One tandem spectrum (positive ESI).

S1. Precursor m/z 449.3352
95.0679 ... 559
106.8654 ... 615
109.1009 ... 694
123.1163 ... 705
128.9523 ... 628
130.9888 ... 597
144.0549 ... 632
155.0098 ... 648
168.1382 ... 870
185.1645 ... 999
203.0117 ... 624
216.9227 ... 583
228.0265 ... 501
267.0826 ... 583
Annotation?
Best ion formula, uncertain: C26H45N2O4+. RT 2528 s.

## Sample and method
Sample origin: Mus musculus
Acquired on: LTQ Orbitrap Velos
This injection: material: brain cortex; treatment: West Nile virus E218A mutant; time: 4 days; extract: MPLEx chloroform/methanol, lipid phase; strain: C57BL/6J; method: LC-MS/MS lipidomics, positive mode, C18 150 mm
Dataset: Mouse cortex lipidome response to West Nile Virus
Tags: omics, lipidomics, WNV
Repository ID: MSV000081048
